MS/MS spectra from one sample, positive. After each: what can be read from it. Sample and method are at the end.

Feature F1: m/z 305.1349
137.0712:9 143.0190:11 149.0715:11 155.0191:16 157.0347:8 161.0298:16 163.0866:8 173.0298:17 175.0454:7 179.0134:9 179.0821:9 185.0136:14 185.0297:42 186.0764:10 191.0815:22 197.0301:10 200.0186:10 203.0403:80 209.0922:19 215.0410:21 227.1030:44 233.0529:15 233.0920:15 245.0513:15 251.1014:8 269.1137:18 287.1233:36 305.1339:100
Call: Neutral losses: 2 H2O to 269.1137. Small ions: 137.0712 C7H9N2O+. Elutes at 21 s.

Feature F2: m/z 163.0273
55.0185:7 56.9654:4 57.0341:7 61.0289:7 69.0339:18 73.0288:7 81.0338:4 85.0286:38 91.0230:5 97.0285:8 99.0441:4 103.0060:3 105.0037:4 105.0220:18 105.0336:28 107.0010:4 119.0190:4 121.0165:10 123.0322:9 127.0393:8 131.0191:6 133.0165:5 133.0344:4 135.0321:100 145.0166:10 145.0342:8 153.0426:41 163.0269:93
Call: Neutral losses: H2O to 145.0166, CO to 135.0321, C2H2O to 121.0165. Small ions: 97.0285 C5H5O2+, 85.0286 C4H5O2+, 73.0288 C3H5O2+, 69.0339 C4H5O+, 61.0289 C2H5O2+, 57.0341 C3H5O+, 55.0185 C3H3O+. Elutes at 21 s.

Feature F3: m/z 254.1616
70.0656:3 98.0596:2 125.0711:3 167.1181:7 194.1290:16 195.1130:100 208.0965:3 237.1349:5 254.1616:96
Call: Tentatively Verpacamide A, NC(N)=NCCCC1NC(=O)C2CCCN2C1=O or a related isomer (C11H19N5O2, [M+H]+). Elutes at 22 s.
Candidates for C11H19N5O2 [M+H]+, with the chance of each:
  Verpacamide A, NC(N)=NCCCC1NC(=O)C2CCCN2C1=O (0.60)
  something else (0.40)
Peaks:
  167.1181 C9H15N2O+
  194.1290 C10H16N3O+
  195.1130 C10H15N2O2+
  237.1349 C11H17N4O2+
  254.1616 C11H20N5O2+ (precursor)

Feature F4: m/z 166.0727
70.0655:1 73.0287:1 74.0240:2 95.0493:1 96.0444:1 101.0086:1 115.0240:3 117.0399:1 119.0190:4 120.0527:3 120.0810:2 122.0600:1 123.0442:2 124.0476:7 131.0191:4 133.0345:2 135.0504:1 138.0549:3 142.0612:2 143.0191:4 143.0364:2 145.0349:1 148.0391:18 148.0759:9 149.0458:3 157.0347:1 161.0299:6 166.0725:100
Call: Neutral losses: NH3 to 149.0458. Small ions: 149.0458 C6H5N4O+, 138.0549 C7H8NO2+, 123.0442 C7H7O2+, 122.0600 C7H8NO+, 120.0810 C8H10N+, 96.0444 C5H6NO+, 95.0493 C6H7O+, 74.0240 C2H4NO2+, 73.0287 C3H5O2+, 70.0655 C4H8N+. Elutes at 22 s.

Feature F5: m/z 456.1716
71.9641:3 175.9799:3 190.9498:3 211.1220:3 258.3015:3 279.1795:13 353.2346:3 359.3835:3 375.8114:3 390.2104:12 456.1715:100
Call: Likely formula C17H31N5O4S2 ([M+Na]+, ion C17H31N5NaO4S2+). Another ion of the same compound would help confirm this. Elutes at 27 s.
Peaks:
  211.1220 C6H19N4O2S+
  279.1795 C12H24N4NaO2+
  390.2104 C17H29N5NaO4+
  456.1715 C17H31N5NaO4S2+ (precursor)

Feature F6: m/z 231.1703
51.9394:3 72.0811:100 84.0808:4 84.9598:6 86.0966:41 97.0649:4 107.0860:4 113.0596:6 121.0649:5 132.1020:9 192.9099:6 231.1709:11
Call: Likely formula C11H22N2O3 ([M+H]+, ion C11H23N2O3+). Elutes at 47 s.
Candidates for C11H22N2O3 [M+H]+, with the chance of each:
  Valylleucine, CC(C)CC(NC(=O)C(N)C(C)C)C(=O)O (0.18)
  ValylIsoleucine, CCC(C)C(NC(=O)C(N)C(C)C)C(=O)O (0.08)
  something else (0.74)
Peaks:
  72.0811 C4H10N+
  84.0808 C5H10N+
  86.0966 C5H12N+
  97.0649 C6H9O+
  113.0596 C6H9O2+
  121.0649 C8H9O+
  132.1020 C6H14NO2+
  231.1709 C11H23N2O3+ (precursor)

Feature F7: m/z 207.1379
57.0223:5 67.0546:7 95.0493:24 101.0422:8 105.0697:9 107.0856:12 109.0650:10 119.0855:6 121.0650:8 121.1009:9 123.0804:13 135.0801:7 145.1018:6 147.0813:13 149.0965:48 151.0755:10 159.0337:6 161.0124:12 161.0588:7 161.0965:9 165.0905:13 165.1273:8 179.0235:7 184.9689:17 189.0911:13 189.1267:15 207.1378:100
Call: Likely formula C13H18O2 ([M+H]+, ion C13H19O2+). Elutes at 102 s.
Candidates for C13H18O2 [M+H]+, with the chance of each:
  3,5,5-trimethyl-4-[(E)-3-oxobut-1-enyl]cyclohex-2-en-1-one, CC(=O)C=CC1C(C)=CC(=O)CC1(C)C (0.24)
  4-Oxo-b-ionone, CC(=O)C=CC1=C(C)C(=O)CCC1(C)C (0.09)
  CC1=CCC2(O1)C(C)=CC(=O)CC2(C)C (0.03)
  something else (0.64)
Peaks:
  67.0546 C5H7+
  95.0493 C6H7O+
  105.0697 C8H9+
  107.0856 C8H11+
  109.0650 C7H9O+
  119.0855 C9H11+
  121.0650 C8H9O+
  121.1009 C9H13+
  123.0804 C8H11O+
  135.0801 C9H11O+
  145.1018 C11H13+
  147.0813 C10H11O+
  149.0965 C10H13O+
  151.0755 C9H11O2+
  161.0965 C11H13O+
  165.0905 C10H13O2+
  165.1273 C11H17O+
  189.1267 C13H17O+
  207.1378 C13H19O2+ (precursor)

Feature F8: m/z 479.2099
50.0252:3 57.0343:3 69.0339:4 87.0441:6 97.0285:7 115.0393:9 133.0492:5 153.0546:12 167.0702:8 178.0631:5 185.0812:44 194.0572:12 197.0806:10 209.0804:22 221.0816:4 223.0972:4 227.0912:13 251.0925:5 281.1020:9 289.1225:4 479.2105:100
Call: Ranked ion formulas (unconfirmed): C25H35O7S+ (score 0.75, explains 90%); C19H36NaO12+ (score 0.24, explains 85%). Top candidate: [M+H]+ of C25H34O7S. Assuming C25H35O7S+: fragments: 281.1020 C14H17O6+, 251.0925 C13H15O5+, 227.0912 C11H15O5+, 223.0972 C12H15O4+, 221.0816 C12H13O4+, 209.0804 C11H13O4+, 197.0806 C10H13O4+, 185.0812 C9H13O4+, 167.0702 C9H11O3+, 153.0546 C8H9O3+, 133.0492 C5H9O4+, 115.0393 C5H7O3+, 97.0285 C5H5O2+, 87.0441 C4H7O2+, 69.0339 C4H5O+, 57.0343 C3H5O+. Elutes at 125 s.

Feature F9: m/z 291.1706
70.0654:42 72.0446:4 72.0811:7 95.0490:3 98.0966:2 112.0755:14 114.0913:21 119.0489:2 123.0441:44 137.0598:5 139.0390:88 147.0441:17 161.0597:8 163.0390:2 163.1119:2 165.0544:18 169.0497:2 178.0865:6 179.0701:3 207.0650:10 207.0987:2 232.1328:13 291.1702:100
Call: Ranked ion formulas (unconfirmed): C16H23N2O3+ (score 0.77, explains 91%). Top candidate: [M+H]+ of C16H22N2O3. Assuming C16H23N2O3+: assigned ions: 232.1328 C14H18NO2+, 178.0865 C10H12NO2+, 165.0544 C9H9O3+, 161.0597 C10H9O2+, 147.0441 C9H7O2+, 139.0390 C7H7O3+, 137.0598 C8H9O2+, 123.0441 C7H7O2+, 114.0913 C6H12NO+, 112.0755 C6H10NO+, 72.0811 C4H10N+, 72.0446 C3H6NO+, 70.0654 C4H8N+. Elutes at 130 s.

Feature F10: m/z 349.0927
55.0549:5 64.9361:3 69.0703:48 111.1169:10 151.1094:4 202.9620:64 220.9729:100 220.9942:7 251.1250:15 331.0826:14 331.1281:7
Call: Likely formula C12H22O8S ([M+Na]+, ion C12H22NaO8S+). Elutes at 133 s.
Peaks:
  55.0549 C4H7+
  69.0703 C5H9+
  111.1169 C8H15+
  202.9620 C4H4NaO6S+
  220.9729 C4H6NaO7S+
  251.1250 C12H20NaO4+
  331.0826 C12H20NaO7S+

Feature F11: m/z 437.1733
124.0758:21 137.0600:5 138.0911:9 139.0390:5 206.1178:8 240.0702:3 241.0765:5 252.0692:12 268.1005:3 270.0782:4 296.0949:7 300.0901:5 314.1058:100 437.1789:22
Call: Ranked ion formulas (unconfirmed): C23H26N4O3P+ (score 0.08, explains 92%). Small ions: 139.0390 C7H7O3+, 138.0911 C8H12NO+, 137.0600 C8H9O2+, 124.0758 C7H10NO+. Elutes at 142 s.

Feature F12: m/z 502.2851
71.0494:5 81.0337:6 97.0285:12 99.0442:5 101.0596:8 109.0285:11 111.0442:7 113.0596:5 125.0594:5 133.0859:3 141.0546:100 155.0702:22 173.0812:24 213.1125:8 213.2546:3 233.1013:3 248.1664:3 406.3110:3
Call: Likely formula C21H40O12 ([M+NH4]+, ion C21H44NO12+). Elutes at 145 s.
Peaks:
  71.0494 C4H7O+
  81.0337 C5H5O+
  97.0285 C5H5O2+
  99.0442 C5H7O2+
  101.0596 C5H9O2+
  109.0285 C6H5O2+
  111.0442 C6H7O2+
  113.0596 C6H9O2+
  125.0594 C7H9O2+
  141.0546 C7H9O3+
  155.0702 C8H11O3+
  173.0812 C8H13O4+
  213.1125 C11H17O4+

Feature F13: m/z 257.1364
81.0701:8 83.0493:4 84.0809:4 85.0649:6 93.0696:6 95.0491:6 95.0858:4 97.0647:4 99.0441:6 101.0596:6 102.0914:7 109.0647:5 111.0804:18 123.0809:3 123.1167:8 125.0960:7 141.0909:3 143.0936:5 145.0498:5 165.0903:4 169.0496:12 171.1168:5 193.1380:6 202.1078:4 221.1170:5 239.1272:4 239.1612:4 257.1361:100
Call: Small ions: 171.1168 C13H15+, 141.0909 C8H13O2+, 125.0960 C8H13O+, 123.1167 C9H15+, 111.0804 C7H11O+, 109.0647 C7H9O+, 102.0914 C5H12NO+, 101.0596 C5H9O2+, 99.0441 C5H7O2+, 97.0647 C6H9O+, 95.0858 C7H11+, 95.0491 C6H7O+, 93.0696 C7H9+, 85.0649 C5H9O+, 84.0809 C5H10N+, 81.0701 C6H9+. Possible markers: 84.0809 (lysine or pipecolate immonium). Elutes at 145 s.

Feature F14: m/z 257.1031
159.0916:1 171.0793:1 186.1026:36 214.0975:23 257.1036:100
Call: Likely Lumiflavin, Cc1cc2nc3c(O)nc(=O)nc-3n(C)c2cc1C (C13H12N4O2, [M+H]+). Elutes at 158 s.
Candidates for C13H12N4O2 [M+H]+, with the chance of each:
  Lumiflavin, Cc1cc2nc3c(O)nc(=O)nc-3n(C)c2cc1C (0.82)
  something else (0.18)
Peaks:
  186.1026 C11H12N3+
  214.0975 C12H12N3O+
  257.1036 C13H13N4O2+ (precursor)

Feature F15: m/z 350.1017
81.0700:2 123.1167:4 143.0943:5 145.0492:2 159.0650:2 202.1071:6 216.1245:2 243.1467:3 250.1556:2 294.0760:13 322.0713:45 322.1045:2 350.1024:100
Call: Ranked ion formulas (unconfirmed): C12H20N3O7S+ (score 0.54, explains 82%). Top candidate: [M+H]+ of C12H19N3O7S. Assuming C12H20N3O7S+: fragments: 322.0713 C10H16N3O7S+, 294.0760 C9H16N3O6S+, 202.1071 C9H16NO4+, 145.0492 C6H9O4+, 123.1167 C9H15+. Neutral losses: C2H4 to 322.0713. Elutes at 163 s.

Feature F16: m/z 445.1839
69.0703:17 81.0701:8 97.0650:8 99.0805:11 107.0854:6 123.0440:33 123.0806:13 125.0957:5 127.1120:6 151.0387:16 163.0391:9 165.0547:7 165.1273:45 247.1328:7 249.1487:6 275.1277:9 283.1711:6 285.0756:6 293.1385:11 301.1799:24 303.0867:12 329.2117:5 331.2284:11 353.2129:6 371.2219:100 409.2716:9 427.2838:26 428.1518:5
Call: Ion formula probably C24H29O8+. This scan alone may not settle the call. Elutes at 168 s.
Peaks:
  69.0703 C5H9+
  81.0701 C6H9+
  97.0650 C6H9O+
  99.0805 C6H11O+
  107.0854 C8H11+
  123.0440 C7H7O2+
  123.0806 C8H11O+
  125.0957 C8H13O+
  127.1120 C8H15O+
  151.0387 C8H7O3+
  163.0391 C9H7O3+
  165.0547 C9H9O3+
  165.1273 C11H17O+
  247.1328 C15H19O3+
  249.1487 C15H21O3+
  275.1277 C16H19O4+
  285.0756 C16H13O5+
  293.1385 C16H21O5+
  301.1799 C19H25O3+
  303.0867 C16H15O6+
  329.2117 C21H29O3+

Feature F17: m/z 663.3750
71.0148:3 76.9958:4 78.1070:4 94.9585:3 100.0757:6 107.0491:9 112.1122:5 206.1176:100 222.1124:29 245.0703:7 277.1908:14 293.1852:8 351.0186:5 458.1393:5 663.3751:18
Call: Likely formula C37H50N4O7 ([M+H]+, ion C37H51N4O7+). Class: Phenols. Elutes at 178 s.
Candidates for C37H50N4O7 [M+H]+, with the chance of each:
  O=C(CCc1ccc(O)cc1)NCCCNCCCCN(CCCNC(=O)CCc1ccc(O)c(O)c1)C(=O)CCc1ccc(O)cc1 (in silico) (0.17)
  something else (0.83)
Peaks:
  100.0757 C5H10NO+
  107.0491 C7H7O+
  112.1122 C7H14N+
  206.1176 C12H16NO2+
  222.1124 C12H16NO3+
  245.0703 C16H9N2O+
  277.1908 C16H25N2O2+
  293.1852 C16H25N2O3+
  663.3751 C37H51N4O7+ (precursor)

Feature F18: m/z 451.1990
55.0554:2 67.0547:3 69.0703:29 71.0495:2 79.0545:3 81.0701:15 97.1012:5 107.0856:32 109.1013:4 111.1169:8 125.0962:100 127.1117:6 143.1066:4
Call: Ranked ion formulas (unconfirmed): C27H28N2NaO3+ (score 0.14, explains 90%). Small ions: 127.1117 C8H15O+, 125.0962 C8H13O+, 111.1169 C8H15+, 107.0856 C8H11+, 81.0701 C6H9+, 69.0703 C5H9+. Elutes at 181 s.

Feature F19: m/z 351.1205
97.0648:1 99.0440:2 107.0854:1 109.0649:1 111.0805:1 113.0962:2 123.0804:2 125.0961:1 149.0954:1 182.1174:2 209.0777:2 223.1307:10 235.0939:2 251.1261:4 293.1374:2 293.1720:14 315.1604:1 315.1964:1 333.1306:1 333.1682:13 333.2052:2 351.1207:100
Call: Small ions: 125.0961 C8H13O+, 123.0804 C8H11O+, 113.0962 C7H13O+, 111.0805 C7H11O+, 109.0649 C7H9O+, 107.0854 C8H11+, 99.0440 C5H7O2+, 97.0648 C6H9O+. Elutes at 181 s.

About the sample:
Organism: Homo sapiens
Acquired on: Q Exactive
Study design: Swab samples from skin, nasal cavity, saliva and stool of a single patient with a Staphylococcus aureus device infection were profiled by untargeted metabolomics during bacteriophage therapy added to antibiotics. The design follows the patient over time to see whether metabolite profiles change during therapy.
This injection: extract: ethanol-water (9:1); clinical group: Staphylococcus aureus device infection; time: day 2; method: C18 reverse phase, positive ESI, Q Exactive; material: feces swab; treatment: bacteriophage therapy with antibiotics
Data set: Bacteriophage
Tags: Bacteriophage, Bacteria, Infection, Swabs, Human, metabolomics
